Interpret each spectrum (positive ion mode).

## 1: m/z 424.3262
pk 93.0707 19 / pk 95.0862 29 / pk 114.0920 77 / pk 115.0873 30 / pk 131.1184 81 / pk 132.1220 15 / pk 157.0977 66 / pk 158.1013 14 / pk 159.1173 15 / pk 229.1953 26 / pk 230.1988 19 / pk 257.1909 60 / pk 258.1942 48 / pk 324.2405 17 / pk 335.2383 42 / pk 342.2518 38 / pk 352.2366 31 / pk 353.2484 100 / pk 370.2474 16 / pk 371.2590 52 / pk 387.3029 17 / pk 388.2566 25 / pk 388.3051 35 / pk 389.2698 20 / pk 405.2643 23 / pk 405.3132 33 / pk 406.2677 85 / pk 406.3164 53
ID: Neutral losses: H2O to 406.3164, 2 H2O to 388.3051. Fragments with one fitting formula: 159.1173 C12H15+, 115.0873 C5H11N2O+, 114.0920 C6H12NO+, 95.0862 C7H11+, 93.0707 C7H9+. Retention time: 16.8 min.

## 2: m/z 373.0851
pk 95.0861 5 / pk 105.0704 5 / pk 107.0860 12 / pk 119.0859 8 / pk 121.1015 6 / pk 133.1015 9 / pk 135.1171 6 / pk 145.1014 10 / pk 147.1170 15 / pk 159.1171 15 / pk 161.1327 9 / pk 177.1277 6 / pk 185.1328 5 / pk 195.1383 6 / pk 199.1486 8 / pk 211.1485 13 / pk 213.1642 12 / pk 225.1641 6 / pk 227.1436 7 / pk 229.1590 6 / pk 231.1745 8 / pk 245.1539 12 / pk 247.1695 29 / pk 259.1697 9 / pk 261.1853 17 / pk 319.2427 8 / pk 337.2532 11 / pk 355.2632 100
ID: Fragments with one fitting formula: 161.1327 C12H17+, 159.1171 C12H15+, 147.1170 C11H15+, 145.1014 C11H13+, 135.1171 C10H15+, 133.1015 C10H13+, 121.1015 C9H13+, 119.0859 C9H11+, 107.0860 C8H11+, 95.0861 C7H11+. Retention time: 16.8 min.

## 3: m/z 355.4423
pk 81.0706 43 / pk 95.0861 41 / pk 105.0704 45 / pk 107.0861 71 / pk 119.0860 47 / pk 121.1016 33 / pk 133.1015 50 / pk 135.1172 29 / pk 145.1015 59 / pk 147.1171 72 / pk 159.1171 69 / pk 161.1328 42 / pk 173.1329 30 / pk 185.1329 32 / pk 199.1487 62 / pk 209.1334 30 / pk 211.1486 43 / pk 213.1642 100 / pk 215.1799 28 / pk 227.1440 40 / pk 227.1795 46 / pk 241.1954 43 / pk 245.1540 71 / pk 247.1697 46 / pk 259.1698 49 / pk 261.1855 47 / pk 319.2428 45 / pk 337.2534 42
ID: Fragments with one fitting formula: 147.1171 C11H15+, 145.1015 C11H13+, 135.1172 C10H15+, 133.1015 C10H13+, 121.1016 C9H13+, 119.0860 C9H11+, 107.0861 C8H11+, 105.0704 C8H9+, 95.0861 C7H11+, 81.0706 C6H9+. Retention time: 16.9 min.

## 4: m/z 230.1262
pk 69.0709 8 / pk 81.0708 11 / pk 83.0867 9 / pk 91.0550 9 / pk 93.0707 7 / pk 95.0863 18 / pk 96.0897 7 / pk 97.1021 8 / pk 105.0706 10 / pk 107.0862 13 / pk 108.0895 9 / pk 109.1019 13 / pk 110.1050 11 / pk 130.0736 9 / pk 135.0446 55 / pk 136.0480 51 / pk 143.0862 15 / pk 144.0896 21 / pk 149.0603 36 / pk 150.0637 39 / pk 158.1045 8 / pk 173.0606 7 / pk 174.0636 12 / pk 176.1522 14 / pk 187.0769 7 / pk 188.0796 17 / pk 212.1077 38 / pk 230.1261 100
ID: Ion formula C15H17O2+; adduct and structure open. The selected precursor is its M+1 isotope peak. Retention time: 16.7 min.

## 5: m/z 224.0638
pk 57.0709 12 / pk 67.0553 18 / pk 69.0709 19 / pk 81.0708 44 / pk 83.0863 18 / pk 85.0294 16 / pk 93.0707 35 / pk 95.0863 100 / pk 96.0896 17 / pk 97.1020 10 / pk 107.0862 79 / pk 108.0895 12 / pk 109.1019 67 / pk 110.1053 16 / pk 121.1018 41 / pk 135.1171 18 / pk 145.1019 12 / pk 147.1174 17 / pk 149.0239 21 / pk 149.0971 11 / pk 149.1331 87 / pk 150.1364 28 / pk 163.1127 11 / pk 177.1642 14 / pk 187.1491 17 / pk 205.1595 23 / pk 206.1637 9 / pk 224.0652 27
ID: Fragments with one fitting formula: 85.0294 C4H5O2+. Retention time: 16.7 min.

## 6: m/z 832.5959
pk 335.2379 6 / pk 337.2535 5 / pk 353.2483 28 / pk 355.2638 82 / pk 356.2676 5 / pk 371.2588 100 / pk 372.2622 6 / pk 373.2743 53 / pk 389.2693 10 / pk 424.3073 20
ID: Ion formula probably C48H82NO10+. Retention time: 16.9 min.
Peak formulas, by exact mass: 335.2379 C24H31O+; 337.2535 C24H33O+; 353.2483 C24H33O2+; 355.2638 C24H35O2+; 371.2588 C24H35O3+; 373.2743 C24H37O3+; 389.2693 C24H37O4+; 424.3073 C24H42NO5+

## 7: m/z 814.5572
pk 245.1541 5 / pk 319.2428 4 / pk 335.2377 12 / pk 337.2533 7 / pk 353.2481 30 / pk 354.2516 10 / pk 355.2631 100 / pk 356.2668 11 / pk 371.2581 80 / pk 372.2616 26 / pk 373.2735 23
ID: Ion formula probably C48H77O10+. The selected precursor is its M+1 isotope peak. Retention time: 17.0 min.

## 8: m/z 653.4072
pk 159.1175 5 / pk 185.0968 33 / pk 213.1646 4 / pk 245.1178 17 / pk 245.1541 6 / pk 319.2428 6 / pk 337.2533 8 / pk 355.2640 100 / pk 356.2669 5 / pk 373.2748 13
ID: Ion formula probably C39H57O8+. Retention time: 17.1 min.
Peak formulas, by exact mass: 159.1175 C12H15+; 185.0968 C13H13O+; 213.1646 C16H21+; 245.1178 C15H17O3+; 245.1541 C16H21O2+; 319.2428 C24H31+; 337.2533 C24H33O+; 355.2640 C24H35O2+; 373.2748 C24H37O3+

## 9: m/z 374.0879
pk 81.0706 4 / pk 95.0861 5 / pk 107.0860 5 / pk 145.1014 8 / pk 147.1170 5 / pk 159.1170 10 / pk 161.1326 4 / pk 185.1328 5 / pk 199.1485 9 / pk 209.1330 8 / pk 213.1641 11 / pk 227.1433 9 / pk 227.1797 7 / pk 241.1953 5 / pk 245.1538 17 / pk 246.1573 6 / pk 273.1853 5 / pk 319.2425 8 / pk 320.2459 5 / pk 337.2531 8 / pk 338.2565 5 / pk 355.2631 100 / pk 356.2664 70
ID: Fragments with one fitting formula: 159.1170 C12H15+, 145.1014 C11H13+. Retention time: 17.0 min.

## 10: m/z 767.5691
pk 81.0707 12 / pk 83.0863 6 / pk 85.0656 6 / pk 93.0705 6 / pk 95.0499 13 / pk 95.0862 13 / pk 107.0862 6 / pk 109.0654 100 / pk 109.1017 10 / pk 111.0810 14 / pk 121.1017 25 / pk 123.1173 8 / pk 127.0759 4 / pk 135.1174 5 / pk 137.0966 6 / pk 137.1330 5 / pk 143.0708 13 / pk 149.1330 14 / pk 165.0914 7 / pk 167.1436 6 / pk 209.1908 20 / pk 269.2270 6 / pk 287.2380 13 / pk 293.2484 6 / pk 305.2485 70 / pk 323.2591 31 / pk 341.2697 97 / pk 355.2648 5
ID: Fragments with one fitting formula: 149.1330 C11H17+, 137.1330 C10H17+, 123.1173 C9H15+, 121.1017 C9H13+, 111.0810 C7H11O+, 109.1017 C8H13+, 109.0654 C7H9O+, 107.0862 C8H11+, 95.0862 C7H11+, 95.0499 C6H7O+, 93.0705 C7H9+, 85.0656 C5H9O+, 83.0863 C6H11+, 81.0707 C6H9+. Retention time: 17.0 min.

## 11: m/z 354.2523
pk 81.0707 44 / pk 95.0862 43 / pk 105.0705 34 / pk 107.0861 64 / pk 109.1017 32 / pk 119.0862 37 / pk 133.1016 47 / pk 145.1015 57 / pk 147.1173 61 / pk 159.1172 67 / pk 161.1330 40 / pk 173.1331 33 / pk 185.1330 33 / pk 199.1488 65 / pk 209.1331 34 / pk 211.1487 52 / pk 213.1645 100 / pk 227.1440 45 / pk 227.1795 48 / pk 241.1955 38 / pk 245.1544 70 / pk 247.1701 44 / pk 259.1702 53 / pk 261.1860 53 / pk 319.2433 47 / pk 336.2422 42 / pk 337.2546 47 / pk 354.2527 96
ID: Neutral losses: H2O to 336.2422. Fragments with one fitting formula: 173.1331 C13H17+, 161.1330 C12H17+, 159.1172 C12H15+, 147.1173 C11H15+, 145.1015 C11H13+, 133.1016 C10H13+, 119.0862 C9H11+, 109.1017 C8H13+, 107.0861 C8H11+, 105.0705 C8H9+, 95.0862 C7H11+, 81.0707 C6H9+. Retention time: 17.0 min.

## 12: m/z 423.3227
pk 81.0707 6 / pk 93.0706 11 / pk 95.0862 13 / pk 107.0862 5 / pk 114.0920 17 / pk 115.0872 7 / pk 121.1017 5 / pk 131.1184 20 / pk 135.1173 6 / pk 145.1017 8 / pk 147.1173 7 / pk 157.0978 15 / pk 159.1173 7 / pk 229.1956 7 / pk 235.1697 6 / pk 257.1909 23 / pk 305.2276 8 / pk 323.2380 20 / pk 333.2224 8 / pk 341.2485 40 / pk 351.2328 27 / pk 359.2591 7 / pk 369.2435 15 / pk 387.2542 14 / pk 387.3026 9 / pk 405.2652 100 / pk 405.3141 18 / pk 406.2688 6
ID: Neutral losses: H2O to 405.3141. Fragments with one fitting formula: 159.1173 C12H15+, 147.1173 C11H15+, 145.1017 C11H13+, 135.1173 C10H15+, 121.1017 C9H13+, 115.0872 C5H11N2O+, 114.0920 C6H12NO+, 107.0862 C8H11+, 95.0862 C7H11+, 93.0706 C7H9+, 81.0707 C6H9+. Retention time: 16.7 min.

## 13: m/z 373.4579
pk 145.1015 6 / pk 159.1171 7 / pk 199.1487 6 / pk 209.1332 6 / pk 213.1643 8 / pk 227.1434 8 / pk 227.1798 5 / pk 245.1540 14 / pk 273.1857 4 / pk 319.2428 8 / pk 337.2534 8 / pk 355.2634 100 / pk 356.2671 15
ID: Fragments with one fitting formula: 159.1171 C12H15+, 145.1015 C11H13+. Retention time: 16.9 min.

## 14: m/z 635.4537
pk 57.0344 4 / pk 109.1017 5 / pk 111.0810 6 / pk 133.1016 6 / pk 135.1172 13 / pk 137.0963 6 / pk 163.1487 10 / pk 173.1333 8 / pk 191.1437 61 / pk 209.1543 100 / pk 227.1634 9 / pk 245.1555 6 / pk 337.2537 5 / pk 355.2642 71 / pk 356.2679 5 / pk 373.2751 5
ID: Ion formula probably C37H63O8+. Retention time: 16.9 min.
Peak formulas, by exact mass: 57.0344 C3H5O+; 109.1017 C8H13+; 111.0810 C7H11O+; 133.1016 C10H13+; 135.1172 C10H15+; 137.0963 C9H13O+; 163.1487 C12H19+; 173.1333 C13H17+; 191.1437 C13H19O+; 209.1543 C13H21O2+; 245.1555 C16H21O2+; 337.2537 C24H33O+; 355.2642 C24H35O2+; 373.2751 C24H37O3+

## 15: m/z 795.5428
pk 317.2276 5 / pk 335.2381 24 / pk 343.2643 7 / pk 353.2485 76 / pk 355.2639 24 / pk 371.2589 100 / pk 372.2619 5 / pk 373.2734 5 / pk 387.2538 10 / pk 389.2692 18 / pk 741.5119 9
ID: Ion formula probably C48H75O9+. This ion alone may not settle the call. Retention time: 17.0 min.
Peak formulas, by exact mass: 317.2276 C24H29+; 335.2381 C24H31O+; 343.2643 C23H35O2+; 353.2485 C24H33O2+; 355.2639 C24H35O2+; 371.2589 C24H35O3+; 387.2538 C24H35O4+; 389.2692 C24H37O4+; 741.5119 C48H69O6+

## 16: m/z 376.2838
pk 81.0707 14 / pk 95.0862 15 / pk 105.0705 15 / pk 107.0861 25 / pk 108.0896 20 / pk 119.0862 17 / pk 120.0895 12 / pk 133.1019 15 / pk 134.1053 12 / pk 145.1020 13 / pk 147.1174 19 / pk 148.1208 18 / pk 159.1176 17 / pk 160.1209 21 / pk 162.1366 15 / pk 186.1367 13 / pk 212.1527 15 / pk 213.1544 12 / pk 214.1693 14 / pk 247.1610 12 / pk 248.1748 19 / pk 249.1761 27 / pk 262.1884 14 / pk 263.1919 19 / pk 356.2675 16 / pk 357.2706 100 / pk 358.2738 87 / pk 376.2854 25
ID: Neutral losses: H2O to 358.2738. Fragments with one fitting formula: 159.1176 C12H15+, 147.1174 C11H15+, 145.1020 C11H13+, 133.1019 C10H13+, 119.0862 C9H11+, 107.0861 C8H11+, 105.0705 C8H9+, 95.0862 C7H11+, 81.0707 C6H9+. Retention time: 16.8 min.

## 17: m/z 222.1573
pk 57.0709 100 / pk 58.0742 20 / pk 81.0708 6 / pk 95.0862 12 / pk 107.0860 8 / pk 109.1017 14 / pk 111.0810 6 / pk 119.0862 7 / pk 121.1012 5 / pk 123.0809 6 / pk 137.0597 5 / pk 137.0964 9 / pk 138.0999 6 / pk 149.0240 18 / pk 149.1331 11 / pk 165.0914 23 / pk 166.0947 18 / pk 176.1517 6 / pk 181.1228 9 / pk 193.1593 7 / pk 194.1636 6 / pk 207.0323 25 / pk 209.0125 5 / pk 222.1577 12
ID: Ion formula probably C14H21O2+. The selected precursor is its M+1 isotope peak. Retention time: 16.8 min.

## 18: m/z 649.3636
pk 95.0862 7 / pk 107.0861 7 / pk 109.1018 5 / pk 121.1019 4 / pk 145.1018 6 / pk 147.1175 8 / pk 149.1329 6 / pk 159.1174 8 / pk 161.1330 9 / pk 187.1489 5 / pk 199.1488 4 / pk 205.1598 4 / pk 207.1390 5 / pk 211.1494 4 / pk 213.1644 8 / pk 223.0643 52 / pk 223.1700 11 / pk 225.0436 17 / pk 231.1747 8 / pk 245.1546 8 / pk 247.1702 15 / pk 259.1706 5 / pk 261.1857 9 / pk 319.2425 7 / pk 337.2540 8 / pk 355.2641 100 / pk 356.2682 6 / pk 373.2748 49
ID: Fragments with one fitting formula: 161.1330 C12H17+, 159.1174 C12H15+, 149.1329 C11H17+, 147.1175 C11H15+, 145.1018 C11H13+, 107.0861 C8H11+, 95.0862 C7H11+. Formula candidates: C32H57O11S+ (score 0.10, explains 97%). Retention time: 16.8 min.

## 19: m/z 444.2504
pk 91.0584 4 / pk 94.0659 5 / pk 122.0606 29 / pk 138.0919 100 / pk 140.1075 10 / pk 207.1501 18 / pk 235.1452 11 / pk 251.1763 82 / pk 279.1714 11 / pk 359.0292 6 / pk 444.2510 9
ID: Fragments with one fitting formula: 122.0606 C7H8NO+, 94.0659 C6H8N+. Formula candidates: C24H34N3O5+ (score 0.40, explains 82%). Retention time: 16.7 min.

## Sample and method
Sample origin: Mus musculus
Mass spectrometer: Q-Exactive
Study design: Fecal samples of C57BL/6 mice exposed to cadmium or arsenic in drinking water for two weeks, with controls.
Run details: material: feces; medium: drinking water; method: nanoLC Q-Exactive positive DDA; time: 2 weeks exposure; strain: C57BL/6
Project: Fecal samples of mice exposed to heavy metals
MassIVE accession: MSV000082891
